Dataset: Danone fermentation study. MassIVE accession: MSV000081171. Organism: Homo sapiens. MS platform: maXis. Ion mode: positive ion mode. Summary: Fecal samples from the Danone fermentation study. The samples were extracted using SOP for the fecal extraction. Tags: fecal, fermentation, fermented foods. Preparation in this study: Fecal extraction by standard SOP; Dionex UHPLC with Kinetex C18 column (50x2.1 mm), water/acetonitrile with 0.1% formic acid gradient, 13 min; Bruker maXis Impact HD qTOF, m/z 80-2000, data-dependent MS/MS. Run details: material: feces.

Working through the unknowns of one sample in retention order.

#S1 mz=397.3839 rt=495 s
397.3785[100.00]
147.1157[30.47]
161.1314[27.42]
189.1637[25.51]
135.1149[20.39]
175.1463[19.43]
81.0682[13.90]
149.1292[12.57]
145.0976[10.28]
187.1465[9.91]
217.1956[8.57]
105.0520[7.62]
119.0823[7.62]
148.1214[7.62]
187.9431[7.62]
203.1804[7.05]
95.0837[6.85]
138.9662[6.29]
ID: Fragments with one fitting formula: 161.1314 C12H17+, 147.1157 C11H15+. Tentative formulas, best first: C29H49+ (score 0.18, explains 28%).

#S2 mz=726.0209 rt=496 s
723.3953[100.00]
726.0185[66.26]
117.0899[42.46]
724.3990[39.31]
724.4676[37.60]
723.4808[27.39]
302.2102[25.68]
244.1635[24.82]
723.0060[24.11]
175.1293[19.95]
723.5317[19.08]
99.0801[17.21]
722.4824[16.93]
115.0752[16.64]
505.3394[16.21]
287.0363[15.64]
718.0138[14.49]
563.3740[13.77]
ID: Fragments with one fitting formula: 115.0752 C6H11O2+, 99.0801 C6H11O+.

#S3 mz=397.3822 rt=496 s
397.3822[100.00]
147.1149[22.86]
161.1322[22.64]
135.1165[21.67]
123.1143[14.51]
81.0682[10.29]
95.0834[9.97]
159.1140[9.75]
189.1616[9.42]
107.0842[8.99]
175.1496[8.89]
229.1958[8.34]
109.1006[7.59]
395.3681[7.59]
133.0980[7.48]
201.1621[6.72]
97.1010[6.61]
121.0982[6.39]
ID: Tentative composition C29H49+.

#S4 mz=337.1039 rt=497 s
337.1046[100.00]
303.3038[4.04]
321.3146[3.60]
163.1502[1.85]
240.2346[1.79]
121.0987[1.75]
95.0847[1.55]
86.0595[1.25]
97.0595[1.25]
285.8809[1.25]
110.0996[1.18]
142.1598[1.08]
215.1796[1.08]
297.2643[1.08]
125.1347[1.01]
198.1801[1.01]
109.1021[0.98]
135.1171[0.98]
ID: Tentative composition C18H18NaO5+.

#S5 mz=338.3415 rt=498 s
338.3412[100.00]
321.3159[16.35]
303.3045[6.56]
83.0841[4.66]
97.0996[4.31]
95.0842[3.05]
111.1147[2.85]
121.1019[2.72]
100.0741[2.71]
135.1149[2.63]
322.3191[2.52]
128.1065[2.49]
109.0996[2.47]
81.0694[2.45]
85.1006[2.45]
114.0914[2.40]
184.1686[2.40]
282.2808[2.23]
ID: The ion is C22H44NO+. A better scan would help confirm this.

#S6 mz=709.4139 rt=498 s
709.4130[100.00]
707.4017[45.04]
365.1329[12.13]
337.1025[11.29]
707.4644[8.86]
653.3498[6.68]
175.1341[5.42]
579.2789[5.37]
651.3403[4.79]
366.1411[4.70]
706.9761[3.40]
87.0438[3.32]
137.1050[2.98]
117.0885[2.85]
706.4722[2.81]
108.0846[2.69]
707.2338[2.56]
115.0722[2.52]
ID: Precursor loses C4H8 to 653.3498. Fragments with one fitting formula: 87.0438 C4H7O2+.

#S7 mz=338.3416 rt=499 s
338.3413[100.00] (C22H44NO+ precursor)
321.3149[16.82] (C22H41O+)
303.3051[6.73]
83.0843[5.26] (C6H11+)
97.1001[4.94] (C7H13+)
322.3195[3.20]
135.1156[2.88] (C10H15+)
114.0897[2.84]
95.0844[2.79] (C7H11+)
100.0743[2.76] (C5H10NO+)
121.0993[2.67]
111.1160[2.54] (C8H15+)
123.1161[2.38] (C9H15+)
111.0793[2.31] (C7H11O+)
85.0996[2.30]
128.1055[2.30] (C7H14NO+)
226.2150[2.03] (C14H28NO+)
109.0988[1.87]
ID: A weak lead: FA 22:1 amide, C22H43NO, [M+H]+. Confidence 0.51.

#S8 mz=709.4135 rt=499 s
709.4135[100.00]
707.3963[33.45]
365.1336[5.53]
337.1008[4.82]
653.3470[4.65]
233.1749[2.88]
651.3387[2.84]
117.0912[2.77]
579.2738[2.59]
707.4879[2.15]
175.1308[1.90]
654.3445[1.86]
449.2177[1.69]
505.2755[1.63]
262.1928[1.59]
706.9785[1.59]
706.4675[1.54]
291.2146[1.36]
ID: Precursor loses C4H8 to 653.3470. Fragments with one fitting formula: 117.0912 C6H13O2+.

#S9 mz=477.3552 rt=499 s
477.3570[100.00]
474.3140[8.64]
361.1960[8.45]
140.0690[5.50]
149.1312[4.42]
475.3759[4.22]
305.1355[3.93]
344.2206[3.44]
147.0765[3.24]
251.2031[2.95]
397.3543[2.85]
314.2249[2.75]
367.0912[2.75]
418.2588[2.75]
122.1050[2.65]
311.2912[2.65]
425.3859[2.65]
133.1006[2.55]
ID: Fragments with one fitting formula: 149.1312 C11H17+, 133.1006 C10H13+.

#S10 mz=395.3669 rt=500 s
395.3664[100.00] (C29H47+ precursor)
145.1001[18.77] (C11H13+)
159.1167[15.73] (C12H15+)
133.0996[11.41]
81.0680[8.37]
147.1156[8.11] (C11H15+)
131.0851[6.82] (C10H11+)
173.1325[5.98] (C13H17+)
95.0841[5.33]
157.1009[4.66] (C12H13+)
255.2090[4.07] (C19H27+)
107.0836[3.75]
119.0836[3.72]
105.0694[3.66] (C8H9+)
275.2722[3.36] (C20H35+)
109.1007[3.31] (C8H13+)
187.1478[3.30] (C14H19+)
213.1631[3.01] (C16H21+)
ID: Tentative composition C29H47+. Confidence 0.88.
Ranked candidates: 19% Ikshusterol, CCC(CCC(C)C1CCC2C3C(O)C=C4CC(O)CCC4(C)C3CCC12C)C(C)C as [M+H-2H2O]+; 4% Stigmast-4-ene-3,6-diol, CCC(CCC(C)C1CCC2C3CC(O)C4=CC(O)CCC4(C)C3CCC12C)C(C)C as [M+H-2H2O]+; 4% CCC(CCC(C)C1CCC2C3C=CC4=CC=CCC4(C)C3CCC12C)C(C)C as [M+H]+; 73% other

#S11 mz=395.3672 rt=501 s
395.3669[100.00] (C29H47+ precursor)
145.1006[15.17] (C11H13+)
159.1162[13.68] (C12H15+)
81.0686[8.45] (C6H9+)
133.1004[8.22] (C10H13+)
147.1160[7.74] (C11H15+)
173.1313[4.32] (C13H17+)
255.2085[3.80] (C19H27+)
161.1315[3.75] (C12H17+)
95.0841[3.61]
131.0843[3.36] (C10H11+)
241.1941[3.10] (C18H25+)
213.1642[3.09]
157.1002[3.04] (C12H13+)
275.2740[2.93]
111.1153[2.84]
97.1002[2.74] (C7H13+)
85.0998[2.69]
ID: Tentative composition C29H47+. Confidence 0.88.
Ranked candidates: 19% Ikshusterol, CCC(CCC(C)C1CCC2C3C(O)C=C4CC(O)CCC4(C)C3CCC12C)C(C)C as [M+H-2H2O]+; 4% Stigmast-4-ene-3,6-diol, CCC(CCC(C)C1CCC2C3CC(O)C4=CC(O)CCC4(C)C3CCC12C)C(C)C as [M+H-2H2O]+; 4% CCC(CCC(C)C1CCC2C3C=CC4=CC=CCC4(C)C3CCC12C)C(C)C as [M+H]+; 73% other

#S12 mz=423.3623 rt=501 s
423.3613[100.00] (C30H47O+ precursor)
327.2675[46.66] (C23H35O+)
219.1743[22.95] (C15H23O+)
339.2676[20.30] (C24H35O+)
133.1008[17.70] (C10H13+)
109.0997[16.38] (C8H13+)
121.0997[15.49] (C9H13+)
217.1945[15.49] (C16H25+)
161.1319[13.07] (C12H17+)
201.1637[11.57] (C15H21+)
328.2712[10.86]
421.3218[9.63]
175.1464[9.58] (C13H19+)
205.1945[7.70] (C15H25+)
137.1319[7.13] (C10H17+)
205.1552[6.66]
147.1181[6.52]
187.1492[6.47]
ID: The ion is C30H47O+. A better scan would help confirm this. Confidence 0.92.

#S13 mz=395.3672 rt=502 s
395.3671[100.00] (C29H47+ precursor)
145.1006[15.06] (C11H13+)
159.1161[13.45] (C12H15+)
133.0999[10.01] (C10H13+)
81.0685[7.60]
147.1161[6.85] (C11H15+)
173.1320[4.70] (C13H17+)
131.0845[4.55] (C10H11+)
157.1002[4.11] (C12H13+)
95.0844[3.36] (C7H11+)
85.0995[3.02]
255.2108[3.01] (C19H27+)
241.1942[2.83] (C18H25+)
109.1005[2.72] (C8H13+)
213.1628[2.63] (C16H21+)
199.1482[2.62] (C15H19+)
161.1313[2.37] (C12H17+)
111.1155[2.37] (C8H15+)
ID: Tentative composition C29H47+. Confidence 0.88.
Ranked candidates: 19% Ikshusterol, CCC(CCC(C)C1CCC2C3C(O)C=C4CC(O)CCC4(C)C3CCC12C)C(C)C as [M+H-2H2O]+; 4% Stigmast-4-ene-3,6-diol, CCC(CCC(C)C1CCC2C3CC(O)C4=CC(O)CCC4(C)C3CCC12C)C(C)C as [M+H-2H2O]+; 4% CCC(CCC(C)C1CCC2C3C=CC4=CC=CCC4(C)C3CCC12C)C(C)C as [M+H]+; 73% other

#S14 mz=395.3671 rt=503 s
395.3670[100.00] (C29H47+ precursor)
145.1001[15.25] (C11H13+)
159.1157[11.99] (C12H15+)
81.0682[9.14]
133.0997[8.18] (C10H13+)
147.1163[6.24] (C11H15+)
131.0848[4.17] (C10H11+)
95.0842[3.83] (C7H11+)
173.1318[3.73] (C13H17+)
241.1945[3.32] (C18H25+)
213.1632[3.24] (C16H21+)
85.1001[3.05] (C6H13+)
109.0993[3.00]
161.1308[3.00] (C12H17+)
275.2722[2.91] (C20H35+)
157.1004[2.79] (C12H13+)
107.0838[2.56]
111.1149[2.55]
ID: Tentative composition C29H47+. Confidence 0.88.
Ranked candidates: 19% Ikshusterol, CCC(CCC(C)C1CCC2C3C(O)C=C4CC(O)CCC4(C)C3CCC12C)C(C)C as [M+H-2H2O]+; 4% Stigmast-4-ene-3,6-diol, CCC(CCC(C)C1CCC2C3CC(O)C4=CC(O)CCC4(C)C3CCC12C)C(C)C as [M+H-2H2O]+; 4% CCC(CCC(C)C1CCC2C3C=CC4=CC=CCC4(C)C3CCC12C)C(C)C as [M+H]+; 73% other

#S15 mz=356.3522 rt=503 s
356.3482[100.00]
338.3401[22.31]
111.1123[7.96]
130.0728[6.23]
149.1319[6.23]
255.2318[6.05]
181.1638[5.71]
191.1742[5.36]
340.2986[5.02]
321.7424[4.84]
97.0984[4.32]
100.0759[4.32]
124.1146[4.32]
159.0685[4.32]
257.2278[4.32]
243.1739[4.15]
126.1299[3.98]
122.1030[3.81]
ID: Precursor loses H2O to 338.3401. Fragments with one fitting formula: 149.1319 C11H17+, 100.0759 C5H10NO+.

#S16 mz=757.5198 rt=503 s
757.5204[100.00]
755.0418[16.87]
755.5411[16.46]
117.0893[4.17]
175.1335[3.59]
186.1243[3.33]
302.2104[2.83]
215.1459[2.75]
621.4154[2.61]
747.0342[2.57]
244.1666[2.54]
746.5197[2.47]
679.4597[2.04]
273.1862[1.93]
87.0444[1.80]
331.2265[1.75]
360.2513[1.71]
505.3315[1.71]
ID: Tentative composition C41H75NO9P+. The selected precursor is its M+1 isotope peak.

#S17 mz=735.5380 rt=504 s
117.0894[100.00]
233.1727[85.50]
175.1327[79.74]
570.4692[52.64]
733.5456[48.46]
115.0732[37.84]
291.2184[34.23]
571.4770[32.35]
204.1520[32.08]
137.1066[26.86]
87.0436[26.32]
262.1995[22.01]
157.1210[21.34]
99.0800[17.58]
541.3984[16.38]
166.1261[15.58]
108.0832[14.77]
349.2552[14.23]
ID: Fragments with one fitting formula: 137.1066 C8H13N2+, 99.0800 C6H11O+, 87.0436 C4H7O2+.

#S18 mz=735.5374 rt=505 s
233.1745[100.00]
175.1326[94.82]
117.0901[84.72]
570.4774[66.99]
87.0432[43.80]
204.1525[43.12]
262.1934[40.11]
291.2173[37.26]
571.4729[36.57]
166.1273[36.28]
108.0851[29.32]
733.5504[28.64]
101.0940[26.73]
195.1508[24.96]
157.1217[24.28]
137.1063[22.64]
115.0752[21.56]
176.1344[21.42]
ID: Fragments with one fitting formula: 157.1217 C9H17O2+, 137.1063 C8H13N2+, 115.0752 C6H11O2+, 87.0432 C4H7O2+.

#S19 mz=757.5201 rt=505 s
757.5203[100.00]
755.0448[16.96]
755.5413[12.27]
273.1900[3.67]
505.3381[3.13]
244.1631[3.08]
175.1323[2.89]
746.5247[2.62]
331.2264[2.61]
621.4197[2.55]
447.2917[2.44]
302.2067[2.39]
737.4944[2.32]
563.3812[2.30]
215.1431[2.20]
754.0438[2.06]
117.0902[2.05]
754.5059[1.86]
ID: Tentative composition C41H75NO9P+. The selected precursor is its M+1 isotope peak.

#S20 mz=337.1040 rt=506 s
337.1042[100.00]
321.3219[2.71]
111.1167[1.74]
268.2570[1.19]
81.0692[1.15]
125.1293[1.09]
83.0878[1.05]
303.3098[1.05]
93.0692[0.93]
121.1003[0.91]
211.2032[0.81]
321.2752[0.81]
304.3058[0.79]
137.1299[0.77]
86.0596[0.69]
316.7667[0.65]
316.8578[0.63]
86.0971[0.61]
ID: Fragments with one fitting formula: 121.1003 C9H13+, 111.1167 C8H15+, 93.0692 C7H9+, 86.0596 C4H8NO+, 81.0692 C6H9+.

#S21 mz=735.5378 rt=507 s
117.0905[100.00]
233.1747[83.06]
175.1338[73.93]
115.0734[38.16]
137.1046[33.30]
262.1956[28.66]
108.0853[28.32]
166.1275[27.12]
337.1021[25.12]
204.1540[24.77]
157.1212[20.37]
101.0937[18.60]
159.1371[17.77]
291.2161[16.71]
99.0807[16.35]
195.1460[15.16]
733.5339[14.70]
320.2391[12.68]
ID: Fragments with one fitting formula: 99.0807 C6H11O+.

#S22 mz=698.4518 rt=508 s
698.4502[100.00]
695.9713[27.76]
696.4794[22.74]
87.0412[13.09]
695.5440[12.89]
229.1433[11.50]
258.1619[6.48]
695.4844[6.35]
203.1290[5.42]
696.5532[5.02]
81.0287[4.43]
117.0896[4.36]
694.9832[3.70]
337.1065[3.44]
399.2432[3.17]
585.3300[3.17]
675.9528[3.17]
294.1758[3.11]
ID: Unassigned.

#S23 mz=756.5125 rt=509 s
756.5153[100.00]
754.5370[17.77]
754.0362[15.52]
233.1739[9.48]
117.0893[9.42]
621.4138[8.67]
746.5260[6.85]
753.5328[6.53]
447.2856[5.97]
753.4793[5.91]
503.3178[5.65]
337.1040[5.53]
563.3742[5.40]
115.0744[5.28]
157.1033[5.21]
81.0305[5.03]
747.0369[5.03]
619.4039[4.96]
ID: Tentative composition C41H75NO9P+. A better scan would help confirm this.

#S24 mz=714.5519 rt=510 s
262.2527[100.00] (C18H32N+)
534.4860[47.85] (C34H64NO3+)
696.5365[45.29] (C40H74NO8+)
263.2557[29.35]
535.4919[17.09]
516.4776[15.04] (C34H62NO2+)
697.5473[12.79] (C40H75NO8+•)
280.2625[10.01] (C18H34NO+)
233.2259[4.93] (C17H29+)
712.9716[4.72]
264.2663[4.14] (C18H34N+)
ID: A weak lead: HexCer 34:2;O3, C40H75NO9, [M+H]+. Confidence 0.51.

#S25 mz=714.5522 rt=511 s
262.2528[100.00] (C18H32N+)
696.5421[53.86]
534.4875[49.98] (C34H64NO3+)
697.5461[27.98] (C40H75NO8+•)
516.4812[17.50]
263.2564[17.19]
250.2502[15.83]
535.4907[15.01]
280.2620[12.03] (C18H34NO+)
272.2575[11.16] (C16H34NO2+)
518.4900[9.92] (C34H64NO2+)
517.4761[8.18] (C38H61+)
245.2237[7.92]
698.5433[5.64]
712.4612[4.77]
121.0992[4.23]
133.1007[4.12] (C10H13+)
135.1237[4.12]
ID: A weak lead: HexCer 34:2;O3, C40H75NO9, [M+H]+. Confidence 0.60.
